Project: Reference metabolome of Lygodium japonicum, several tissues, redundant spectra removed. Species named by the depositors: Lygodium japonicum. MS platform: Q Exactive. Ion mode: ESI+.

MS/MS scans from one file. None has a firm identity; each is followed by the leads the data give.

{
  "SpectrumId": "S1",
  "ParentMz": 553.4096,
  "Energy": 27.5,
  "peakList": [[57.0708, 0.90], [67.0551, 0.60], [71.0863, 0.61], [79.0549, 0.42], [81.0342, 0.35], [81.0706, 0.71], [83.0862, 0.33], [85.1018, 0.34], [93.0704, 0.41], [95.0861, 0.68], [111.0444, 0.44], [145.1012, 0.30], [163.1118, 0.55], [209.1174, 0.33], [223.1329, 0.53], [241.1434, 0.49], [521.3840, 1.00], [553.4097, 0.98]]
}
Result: Tentative composition C32H57O7+. Estimated probability 0.63.
Fragment ions: 553.4097 = precursor; 521.3840 = C31H53O6+ loss of CH4O; 241.1434 = C13H21O4+; 223.1329 = C13H19O3+; 209.1174 = C12H17O3+; 163.1118 = C11H15O+; 145.1012 = C11H13+; 111.0444 = C6H7O2+; 95.0861 = C7H11+; 93.0704 = C7H9+; 85.1018 = C6H13+; 83.0862 = C6H11+; 81.0706 = C6H9+; 81.0342 = C5H5O+; 79.0549 = C6H7+; 71.0863 = C5H11+; 67.0551 = C5H7+; 57.0708 = C4H9+

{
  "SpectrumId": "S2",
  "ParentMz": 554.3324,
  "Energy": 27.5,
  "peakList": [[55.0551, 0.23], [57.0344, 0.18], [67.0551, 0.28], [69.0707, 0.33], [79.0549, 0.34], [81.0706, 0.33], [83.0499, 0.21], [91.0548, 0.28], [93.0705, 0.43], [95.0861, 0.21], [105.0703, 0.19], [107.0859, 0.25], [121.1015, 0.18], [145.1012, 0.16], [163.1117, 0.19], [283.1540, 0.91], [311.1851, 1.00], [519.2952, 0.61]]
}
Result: Tentative composition C29H48NO9+. Estimated probability 0.87.
Fragment ions: 519.2952 = C29H43O8+ loss of H2O + NH3; 311.1851 = C17H27O5+; 283.1540 = C15H23O5+; 163.1117 = C11H15O+; 145.1012 = C11H13+; 121.1015 = C9H13+; 107.0859 = C8H11+; 105.0703 = C8H9+; 95.0861 = C7H11+; 93.0705 = C7H9+; 91.0548 = C7H7+; 83.0499 = C5H7O+; 81.0706 = C6H9+; 79.0549 = C6H7+; 69.0707 = C5H9+; 67.0551 = C5H7+; 57.0344 = C3H5O+; 55.0551 = C4H7+

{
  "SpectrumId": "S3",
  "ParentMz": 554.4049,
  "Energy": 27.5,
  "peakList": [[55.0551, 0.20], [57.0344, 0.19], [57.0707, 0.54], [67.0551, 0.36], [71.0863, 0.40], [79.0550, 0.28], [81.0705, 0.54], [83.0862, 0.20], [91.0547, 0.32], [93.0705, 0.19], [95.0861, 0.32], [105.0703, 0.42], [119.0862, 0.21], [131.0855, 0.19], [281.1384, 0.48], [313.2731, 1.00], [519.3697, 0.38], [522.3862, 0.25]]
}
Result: Losses from the precursor: H2O + NH3 to 519.3697. By mass alone: 131.0855 C10H11+, 119.0862 C9H11+, 105.0703 C8H9+, 95.0861 C7H11+, 93.0705 C7H9+, 91.0547 C7H7+, 83.0862 C6H11+, 81.0705 C6H9+, 79.0550 C6H7+, 71.0863 C5H11+. Commonly read as 91.0547 (benzyl or tropylium), though other structures fit.

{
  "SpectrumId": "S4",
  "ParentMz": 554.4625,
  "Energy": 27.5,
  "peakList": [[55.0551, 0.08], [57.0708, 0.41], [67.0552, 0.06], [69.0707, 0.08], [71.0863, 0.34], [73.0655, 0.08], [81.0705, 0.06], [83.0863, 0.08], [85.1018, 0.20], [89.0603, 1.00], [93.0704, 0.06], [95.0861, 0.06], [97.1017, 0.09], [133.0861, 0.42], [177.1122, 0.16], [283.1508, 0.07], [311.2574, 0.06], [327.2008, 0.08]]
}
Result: Tentatively CCCCCCCCCCCCCCCOCCOCCOCCOCCOCCOCCOCCO or a related isomer (C29H60O8, [M+NH4]+). Class: Organooxygen compounds. Estimated probability 0.62.
Fragment ions: 97.1017 = C7H13+; 95.0861 = C7H11+; 93.0704 = C7H9+; 85.1018 = C6H13+; 83.0863 = C6H11+; 81.0705 = C6H9+; 73.0655 = C4H9O+; 71.0863 = C5H11+; 69.0707 = C5H9+; 67.0552 = C5H7+; 57.0708 = C4H9+; 55.0551 = C4H7+
Possible structures for C29H60O8 [M+NH4]+ (probability): CCCCCCCCCCCCCCCOCCOCCOCCOCCOCCOCCOCCO: 0.62; none of these: 0.38

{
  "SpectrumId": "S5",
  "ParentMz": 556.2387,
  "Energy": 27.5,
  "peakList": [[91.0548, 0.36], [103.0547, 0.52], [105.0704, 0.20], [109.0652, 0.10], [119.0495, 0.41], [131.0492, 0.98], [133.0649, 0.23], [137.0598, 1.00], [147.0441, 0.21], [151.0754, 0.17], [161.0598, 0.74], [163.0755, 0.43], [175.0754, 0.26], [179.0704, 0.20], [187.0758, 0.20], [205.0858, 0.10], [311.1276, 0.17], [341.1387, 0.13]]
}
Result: Tentatively COc1cc(C(OC2OC(CO)C(O)C(O)C2O)C(CO)Oc2ccc(C=CCO)cc2OC)ccc1O or a related isomer (C26H34O12, [M+NH4]+). Estimated probability 0.53.
Fragment ions: 205.0858 = C12H13O3+; 187.0758 = C12H11O2+; 179.0704 = C10H11O3+; 175.0754 = C11H11O2+; 163.0755 = C10H11O2+; 161.0598 = C10H9O2+; 151.0754 = C9H11O2+; 147.0441 = C9H7O2+; 137.0598 = C8H9O2+; 133.0649 = C9H9O+; 131.0492 = C9H7O+; 119.0495 = C8H7O+; 109.0652 = C7H9O+; 105.0704 = C8H9+; 103.0547 = C8H7+; 91.0548 = C7H7+
Possible structures for C26H34O12 [M+NH4]+ (probability): Citrusin A, COc1cc(C=CCO)ccc1OC(CO)C(O)c1ccc(OC2OC(CO)C(O)C(O)C2O)c(OC)c1: 0.30; COc1ccc(C(OC2OC(CO)C(O)C(O)C2O)C(CO)Oc2ccc(C=CCO)cc2OC)cc1O: 0.13; COc1cc(C(OC2OC(CO)C(O)C(O)C2O)C(CO)Oc2ccc(C=CCO)cc2OC)ccc1O: 0.11; COc1cc(C(O)C(CO)Oc2ccc(C=CCOC3OC(CO)C(O)C(O)C3O)cc2OC)ccc1O: 0.07; COc1cc(C(O)C(COC2OC(CO)C(O)C(O)C2O)Oc2ccc(C=CCO)cc2OC)ccc1O: 0.07; none of these: 0.32

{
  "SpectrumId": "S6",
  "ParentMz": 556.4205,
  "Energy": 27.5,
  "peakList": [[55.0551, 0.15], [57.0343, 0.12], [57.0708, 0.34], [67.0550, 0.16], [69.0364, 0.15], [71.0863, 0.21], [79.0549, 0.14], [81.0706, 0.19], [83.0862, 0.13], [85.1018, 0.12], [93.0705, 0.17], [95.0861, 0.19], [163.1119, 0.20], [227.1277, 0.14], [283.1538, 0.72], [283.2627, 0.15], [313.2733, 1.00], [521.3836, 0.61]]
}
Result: C31H58NO7+; most likely C31H54O7 as [M+NH4]+. No structure assigned. Class: Glycerolipids. Estimated probability 0.95.
Fragment ions: 521.3836 = C31H53O6+ loss of H2O + NH3; 283.1538 = C15H23O5+; 227.1277 = C12H19O4+; 163.1119 = C11H15O+; 95.0861 = C7H11+; 93.0705 = C7H9+; 85.1018 = C6H13+; 83.0862 = C6H11+; 81.0706 = C6H9+; 79.0549 = C6H7+; 71.0863 = C5H11+; 67.0550 = C5H7+; 57.0708 = C4H9+; 57.0343 = C3H5O+; 55.0551 = C4H7+

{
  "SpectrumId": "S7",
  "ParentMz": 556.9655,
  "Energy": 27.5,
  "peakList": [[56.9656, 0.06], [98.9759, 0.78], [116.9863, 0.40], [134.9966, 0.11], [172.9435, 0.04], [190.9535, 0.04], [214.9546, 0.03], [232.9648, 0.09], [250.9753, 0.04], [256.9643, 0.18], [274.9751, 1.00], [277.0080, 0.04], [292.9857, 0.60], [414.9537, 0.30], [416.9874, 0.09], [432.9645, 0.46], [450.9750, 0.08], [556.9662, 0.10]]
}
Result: Reads as inorganic or metal-containing ion. Estimated probability 0.80.

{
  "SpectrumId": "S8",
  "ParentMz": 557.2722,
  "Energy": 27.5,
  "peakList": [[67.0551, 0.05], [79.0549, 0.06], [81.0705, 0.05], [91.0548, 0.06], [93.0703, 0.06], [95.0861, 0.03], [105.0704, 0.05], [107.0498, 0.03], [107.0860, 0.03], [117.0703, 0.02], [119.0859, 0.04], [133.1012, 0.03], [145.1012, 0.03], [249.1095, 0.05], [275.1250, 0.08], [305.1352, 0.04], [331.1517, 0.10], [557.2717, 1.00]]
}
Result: C29H42NaO9+; most likely C29H42O9 as [M+Na]+. No structure assigned. Estimated probability 0.89.
Fragment ions: 557.2717 = precursor; 331.1517 = C17H24NaO5+; 249.1095 = C12H18NaO4+; 145.1012 = C11H13+; 133.1012 = C10H13+; 119.0859 = C9H11+; 117.0703 = C9H9+; 107.0860 = C8H11+; 107.0498 = C7H7O+; 105.0704 = C8H9+; 95.0861 = C7H11+; 93.0703 = C7H9+; 91.0548 = C7H7+; 81.0705 = C6H9+; 79.0549 = C6H7+; 67.0551 = C5H7+

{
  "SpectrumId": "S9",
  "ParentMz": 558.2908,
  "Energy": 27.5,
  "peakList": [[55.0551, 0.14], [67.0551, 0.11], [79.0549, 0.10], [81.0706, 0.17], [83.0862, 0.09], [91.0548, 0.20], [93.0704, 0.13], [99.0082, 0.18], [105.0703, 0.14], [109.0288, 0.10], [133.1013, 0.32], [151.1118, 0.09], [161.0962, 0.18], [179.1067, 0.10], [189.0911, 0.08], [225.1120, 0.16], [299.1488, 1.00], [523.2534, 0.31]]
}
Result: Tentative composition C27H44NO11+. Estimated probability 0.82.
Fragment ions: 523.2534 = C27H39O10+ loss of H2O + NH3; 299.1488 = C15H23O6+; 225.1120 = C12H17O4+; 189.0911 = C12H13O2+; 179.1067 = C11H15O2+; 161.0962 = C11H13O+; 151.1118 = C10H15O+; 133.1013 = C10H13+; 109.0288 = C6H5O2+; 105.0703 = C8H9+; 99.0082 = C4H3O3+; 93.0704 = C7H9+; 91.0548 = C7H7+; 83.0862 = C6H11+; 81.0706 = C6H9+; 79.0549 = C6H7+; 67.0551 = C5H7+; 55.0551 = C4H7+

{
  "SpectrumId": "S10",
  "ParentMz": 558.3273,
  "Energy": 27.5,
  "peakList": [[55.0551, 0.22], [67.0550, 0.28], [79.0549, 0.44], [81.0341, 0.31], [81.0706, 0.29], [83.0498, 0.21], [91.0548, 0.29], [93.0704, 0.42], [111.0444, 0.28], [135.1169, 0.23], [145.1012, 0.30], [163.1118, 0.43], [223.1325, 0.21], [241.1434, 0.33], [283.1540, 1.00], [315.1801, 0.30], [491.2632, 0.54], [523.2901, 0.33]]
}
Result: Tentative composition C28H48NO10+. Estimated probability 0.84.
Fragment ions: 523.2901 = C28H43O9+ loss of H2O + NH3; 315.1801 = C16H27O6+; 283.1540 = C15H23O5+; 241.1434 = C13H21O4+; 223.1325 = C13H19O3+; 163.1118 = C11H15O+; 145.1012 = C11H13+; 135.1169 = C10H15+; 111.0444 = C6H7O2+; 93.0704 = C7H9+; 91.0548 = C7H7+; 83.0498 = C5H7O+; 81.0706 = C6H9+; 81.0341 = C5H5O+; 79.0549 = C6H7+; 67.0550 = C5H7+; 55.0551 = C4H7+

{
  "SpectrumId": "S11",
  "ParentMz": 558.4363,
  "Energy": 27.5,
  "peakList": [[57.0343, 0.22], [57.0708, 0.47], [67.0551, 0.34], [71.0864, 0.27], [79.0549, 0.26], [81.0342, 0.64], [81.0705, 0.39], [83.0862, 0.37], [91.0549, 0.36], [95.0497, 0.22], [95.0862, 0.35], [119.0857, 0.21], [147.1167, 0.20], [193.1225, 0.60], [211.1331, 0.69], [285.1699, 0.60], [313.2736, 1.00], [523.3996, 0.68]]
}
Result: Tentative composition C31H60NO7+.
Fragment ions: 523.3996 = C31H55O6+ loss of H2O + NH3; 313.2736 = C19H37O3+; 285.1699 = C15H25O5+; 211.1331 = C12H19O3+; 193.1225 = C12H17O2+; 147.1167 = C11H15+; 119.0857 = C9H11+; 95.0862 = C7H11+; 95.0497 = C6H7O+; 91.0549 = C7H7+; 83.0862 = C6H11+; 81.0705 = C6H9+; 81.0342 = C5H5O+; 79.0549 = C6H7+; 71.0864 = C5H11+; 67.0551 = C5H7+; 57.0708 = C4H9+; 57.0343 = C3H5O+

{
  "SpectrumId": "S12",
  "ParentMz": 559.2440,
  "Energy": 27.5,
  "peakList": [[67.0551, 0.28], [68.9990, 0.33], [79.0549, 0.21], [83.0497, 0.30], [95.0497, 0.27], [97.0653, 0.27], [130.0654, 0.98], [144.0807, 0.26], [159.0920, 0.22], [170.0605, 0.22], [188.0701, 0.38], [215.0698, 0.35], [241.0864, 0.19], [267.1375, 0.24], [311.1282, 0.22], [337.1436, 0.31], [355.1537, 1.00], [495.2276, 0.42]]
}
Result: Tentative composition C32H35N2O7+. Estimated probability 0.84.
Fragment ions: 495.2276 = C31H31N2O4+ loss of CH2O2 + H2O; 355.1537 = C21H23O5+; 337.1436 = C21H21O4+; 311.1282 = C19H19O4+; 241.0864 = C15H13O3+; 170.0605 = C11H8NO+; 159.0920 = C10H11N2+; 144.0807 = C10H10N+; 130.0654 = C9H8N+; 97.0653 = C6H9O+; 95.0497 = C6H7O+; 83.0497 = C5H7O+; 79.0549 = C6H7+; 67.0551 = C5H7+

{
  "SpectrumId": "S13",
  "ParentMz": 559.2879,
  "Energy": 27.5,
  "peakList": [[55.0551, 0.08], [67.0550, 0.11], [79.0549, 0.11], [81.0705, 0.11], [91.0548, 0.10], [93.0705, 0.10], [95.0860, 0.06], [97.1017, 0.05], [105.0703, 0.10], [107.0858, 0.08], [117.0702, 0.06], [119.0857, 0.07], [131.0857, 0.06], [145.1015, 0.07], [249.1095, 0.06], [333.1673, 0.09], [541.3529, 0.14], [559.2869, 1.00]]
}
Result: Tentative composition C29H44NaO9+. Estimated probability 0.82.
Fragment ions: 559.2869 = precursor; 333.1673 = C17H26NaO5+; 249.1095 = C12H18NaO4+; 145.1015 = C11H13+; 131.0857 = C10H11+; 119.0857 = C9H11+; 117.0702 = C9H9+; 107.0858 = C8H11+; 105.0703 = C8H9+; 97.1017 = C7H13+; 95.0860 = C7H11+; 93.0705 = C7H9+; 91.0548 = C7H7+; 81.0705 = C6H9+; 79.0549 = C6H7+; 67.0550 = C5H7+; 55.0551 = C4H7+

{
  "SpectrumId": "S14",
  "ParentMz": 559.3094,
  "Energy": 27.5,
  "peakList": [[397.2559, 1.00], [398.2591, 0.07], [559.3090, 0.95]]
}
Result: Tentative composition C26H48NaO11+. Estimated probability 0.81.
Fragment ions: 559.3090 = precursor; 397.2559 = C20H38NaO6+ loss of C6H10O5

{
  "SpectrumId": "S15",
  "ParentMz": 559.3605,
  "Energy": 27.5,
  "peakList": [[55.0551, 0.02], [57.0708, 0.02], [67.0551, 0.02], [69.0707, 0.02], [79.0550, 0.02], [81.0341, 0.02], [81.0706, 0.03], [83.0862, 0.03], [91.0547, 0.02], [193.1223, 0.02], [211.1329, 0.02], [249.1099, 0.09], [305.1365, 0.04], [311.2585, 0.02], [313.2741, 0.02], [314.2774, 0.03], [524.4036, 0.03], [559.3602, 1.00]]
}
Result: By mass alone: 91.0547 C7H7+, 83.0862 C6H11+, 81.0706 C6H9+, 81.0341 C5H5O+, 79.0550 C6H7+. Commonly read as 91.0547 (benzyl or tropylium), though other structures fit.

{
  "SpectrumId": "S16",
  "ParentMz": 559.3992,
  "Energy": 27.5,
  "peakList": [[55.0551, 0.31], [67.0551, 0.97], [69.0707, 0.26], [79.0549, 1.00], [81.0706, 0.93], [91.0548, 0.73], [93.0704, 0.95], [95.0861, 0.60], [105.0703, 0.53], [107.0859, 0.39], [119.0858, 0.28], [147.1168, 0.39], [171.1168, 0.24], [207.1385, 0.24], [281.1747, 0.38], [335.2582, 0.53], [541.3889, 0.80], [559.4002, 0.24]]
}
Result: Tentative composition C34H55O6+. Estimated probability 0.81.
Fragment ions: 559.4002 = precursor; 541.3889 = C34H53O5+ loss of H2O; 335.2582 = C21H35O3+; 281.1747 = C16H25O4+; 207.1385 = C13H19O2+; 171.1168 = C13H15+; 147.1168 = C11H15+; 119.0858 = C9H11+; 107.0859 = C8H11+; 105.0703 = C8H9+; 95.0861 = C7H11+; 93.0704 = C7H9+; 91.0548 = C7H7+; 81.0706 = C6H9+; 79.0549 = C6H7+; 69.0707 = C5H9+; 67.0551 = C5H7+; 55.0551 = C4H7+

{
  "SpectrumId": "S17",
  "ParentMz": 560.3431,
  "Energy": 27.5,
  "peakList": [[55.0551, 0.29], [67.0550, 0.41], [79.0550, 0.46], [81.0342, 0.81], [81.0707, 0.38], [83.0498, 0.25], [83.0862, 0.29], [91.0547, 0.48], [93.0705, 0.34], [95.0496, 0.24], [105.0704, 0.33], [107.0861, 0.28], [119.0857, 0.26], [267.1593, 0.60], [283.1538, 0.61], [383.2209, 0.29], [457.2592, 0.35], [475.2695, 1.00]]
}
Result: C28H50NO10+; most likely C28H46O10 as [M+NH4]+. No structure assigned. Estimated probability 0.87.
Fragment ions: 475.2695 = C27H39O7+ loss of CH11NO3; 457.2592 = C27H37O6+ loss of CH13NO4; 283.1538 = C15H23O5+; 267.1593 = C15H23O4+; 119.0857 = C9H11+; 107.0861 = C8H11+; 105.0704 = C8H9+; 95.0496 = C6H7O+; 93.0705 = C7H9+; 91.0547 = C7H7+; 83.0862 = C6H11+; 83.0498 = C5H7O+; 81.0707 = C6H9+; 81.0342 = C5H5O+; 79.0550 = C6H7+; 67.0550 = C5H7+; 55.0551 = C4H7+

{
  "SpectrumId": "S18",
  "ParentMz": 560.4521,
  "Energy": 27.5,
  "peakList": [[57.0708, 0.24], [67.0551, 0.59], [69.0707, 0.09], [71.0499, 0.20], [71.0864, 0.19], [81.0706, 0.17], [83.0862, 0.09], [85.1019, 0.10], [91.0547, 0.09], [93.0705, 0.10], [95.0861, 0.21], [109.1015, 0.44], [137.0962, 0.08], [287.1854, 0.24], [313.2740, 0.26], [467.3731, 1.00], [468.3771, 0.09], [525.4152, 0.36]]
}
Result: Tentative composition C31H62NO7+.
Fragment ions: 525.4152 = C31H57O6+ loss of H2O + NH3; 467.3731 = C28H51O5+ loss of C3H11NO2; 313.2740 = C19H37O3+; 287.1854 = C15H27O5+; 137.0962 = C9H13O+; 109.1015 = C8H13+; 95.0861 = C7H11+; 93.0705 = C7H9+; 91.0547 = C7H7+; 85.1019 = C6H13+; 83.0862 = C6H11+; 81.0706 = C6H9+; 71.0864 = C5H11+; 71.0499 = C4H7O+; 69.0707 = C5H9+; 67.0551 = C5H7+; 57.0708 = C4H9+

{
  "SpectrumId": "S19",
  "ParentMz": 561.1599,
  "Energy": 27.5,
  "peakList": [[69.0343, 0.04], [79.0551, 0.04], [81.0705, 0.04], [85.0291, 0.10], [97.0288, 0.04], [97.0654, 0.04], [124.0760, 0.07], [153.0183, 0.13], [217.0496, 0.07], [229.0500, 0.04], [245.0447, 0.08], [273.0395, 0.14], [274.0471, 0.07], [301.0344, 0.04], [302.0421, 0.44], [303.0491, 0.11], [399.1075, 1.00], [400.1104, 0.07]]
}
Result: Tentative composition C27H29O13+. Estimated probability 0.54.
Fragment ions: 399.1075 = C21H19O8+ loss of C6H10O5; 302.0421 = C15H10O7+•; 273.0395 = C14H9O6+; 245.0447 = C13H9O5+; 229.0500 = C13H9O4+; 217.0496 = C12H9O4+; 153.0183 = C7H5O4+; 97.0654 = C6H9O+; 97.0288 = C5H5O2+; 85.0291 = C4H5O2+

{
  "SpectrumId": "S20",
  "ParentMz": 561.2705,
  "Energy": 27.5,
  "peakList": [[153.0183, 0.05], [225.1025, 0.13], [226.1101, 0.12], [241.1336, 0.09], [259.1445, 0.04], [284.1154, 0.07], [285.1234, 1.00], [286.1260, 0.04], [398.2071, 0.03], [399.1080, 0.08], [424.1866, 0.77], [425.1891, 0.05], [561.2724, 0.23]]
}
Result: Ranked ion formulas (unconfirmed): C28H43ClN2NaO6+, score 0.08.

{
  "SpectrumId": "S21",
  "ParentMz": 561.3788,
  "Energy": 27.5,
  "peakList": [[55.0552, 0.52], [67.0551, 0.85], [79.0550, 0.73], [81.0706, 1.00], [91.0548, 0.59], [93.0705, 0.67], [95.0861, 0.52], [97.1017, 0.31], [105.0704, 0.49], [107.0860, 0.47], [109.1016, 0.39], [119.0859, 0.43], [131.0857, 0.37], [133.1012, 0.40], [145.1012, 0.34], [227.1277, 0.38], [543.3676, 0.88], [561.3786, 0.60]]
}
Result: C33H53O7+; most likely C33H52O7 as [M+H]+. No structure assigned. Estimated probability 0.74.
Fragment ions: 561.3786 = precursor; 543.3676 = C33H51O6+ loss of H2O; 227.1277 = C12H19O4+; 145.1012 = C11H13+; 133.1012 = C10H13+; 131.0857 = C10H11+; 119.0859 = C9H11+; 109.1016 = C8H13+; 107.0860 = C8H11+; 105.0704 = C8H9+; 97.1017 = C7H13+; 95.0861 = C7H11+; 93.0705 = C7H9+; 91.0548 = C7H7+; 81.0706 = C6H9+; 79.0550 = C6H7+; 67.0551 = C5H7+; 55.0552 = C4H7+

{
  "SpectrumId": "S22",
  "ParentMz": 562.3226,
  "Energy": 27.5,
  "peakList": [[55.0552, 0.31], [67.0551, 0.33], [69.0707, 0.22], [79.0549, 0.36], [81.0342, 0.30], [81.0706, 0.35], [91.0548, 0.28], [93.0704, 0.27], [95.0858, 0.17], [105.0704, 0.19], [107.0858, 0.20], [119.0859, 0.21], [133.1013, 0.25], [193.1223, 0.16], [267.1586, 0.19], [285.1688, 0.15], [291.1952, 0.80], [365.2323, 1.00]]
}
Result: C27H48NO11+; most likely C27H44O11 as [M+NH4]+. No structure assigned. Estimated probability 0.87.
Fragment ions: 365.2323 = C21H33O5+ loss of C6H15NO6; 193.1223 = C12H17O2+; 133.1013 = C10H13+; 119.0859 = C9H11+; 107.0858 = C8H11+; 105.0704 = C8H9+; 95.0858 = C7H11+; 93.0704 = C7H9+; 91.0548 = C7H7+; 81.0706 = C6H9+; 81.0342 = C5H5O+; 79.0549 = C6H7+; 69.0707 = C5H9+; 67.0551 = C5H7+; 55.0552 = C4H7+

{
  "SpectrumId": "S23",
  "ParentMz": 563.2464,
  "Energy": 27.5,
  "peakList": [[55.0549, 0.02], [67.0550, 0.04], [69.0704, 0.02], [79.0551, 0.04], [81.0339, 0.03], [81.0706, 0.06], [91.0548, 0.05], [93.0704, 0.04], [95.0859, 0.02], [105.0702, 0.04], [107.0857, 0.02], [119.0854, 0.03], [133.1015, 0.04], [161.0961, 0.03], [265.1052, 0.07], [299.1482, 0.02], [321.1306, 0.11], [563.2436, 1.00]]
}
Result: By mass alone: 161.0961 C11H13O+, 133.1015 C10H13+, 119.0854 C9H11+, 107.0857 C8H11+, 105.0702 C8H9+, 95.0859 C7H11+, 93.0704 C7H9+, 91.0548 C7H7+, 81.0706 C6H9+, 81.0339 C5H5O+, 69.0704 C5H9+, 55.0549 C4H7+. Commonly read as 91.0548 (benzyl or tropylium), though other structures fit.

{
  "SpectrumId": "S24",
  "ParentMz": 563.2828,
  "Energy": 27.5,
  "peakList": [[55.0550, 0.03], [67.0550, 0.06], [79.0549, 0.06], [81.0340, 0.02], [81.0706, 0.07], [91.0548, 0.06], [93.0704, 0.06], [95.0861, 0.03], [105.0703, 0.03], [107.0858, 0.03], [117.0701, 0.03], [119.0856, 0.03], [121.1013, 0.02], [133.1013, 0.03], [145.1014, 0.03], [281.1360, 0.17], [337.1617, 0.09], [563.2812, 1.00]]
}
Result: Tentative composition C28H44NaO10+. Estimated probability 0.81.
Fragment ions: 563.2812 = precursor; 281.1360 = C13H22NaO5+; 145.1014 = C11H13+; 133.1013 = C10H13+; 121.1013 = C9H13+; 119.0856 = C9H11+; 117.0701 = C9H9+; 107.0858 = C8H11+; 105.0703 = C8H9+; 95.0861 = C7H11+; 93.0704 = C7H9+; 91.0548 = C7H7+; 81.0706 = C6H9+; 81.0340 = C5H5O+; 79.0549 = C6H7+; 67.0550 = C5H7+; 55.0550 = C4H7+

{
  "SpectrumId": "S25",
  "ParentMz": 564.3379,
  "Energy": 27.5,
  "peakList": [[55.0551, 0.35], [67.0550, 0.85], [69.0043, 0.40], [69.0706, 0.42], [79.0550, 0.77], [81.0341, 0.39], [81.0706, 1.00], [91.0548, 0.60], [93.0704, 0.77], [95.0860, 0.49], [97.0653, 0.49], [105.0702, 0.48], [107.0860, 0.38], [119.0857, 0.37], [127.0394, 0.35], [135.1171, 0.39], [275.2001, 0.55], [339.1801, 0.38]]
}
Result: Tentative composition C27H50NO11+. Estimated probability 0.59.
Fragment ions: 135.1171 = C10H15+; 127.0394 = C6H7O3+; 119.0857 = C9H11+; 107.0860 = C8H11+; 105.0702 = C8H9+; 97.0653 = C6H9O+; 95.0860 = C7H11+; 93.0704 = C7H9+; 91.0548 = C7H7+; 81.0706 = C6H9+; 81.0341 = C5H5O+; 79.0550 = C6H7+; 69.0706 = C5H9+; 67.0550 = C5H7+; 55.0551 = C4H7+
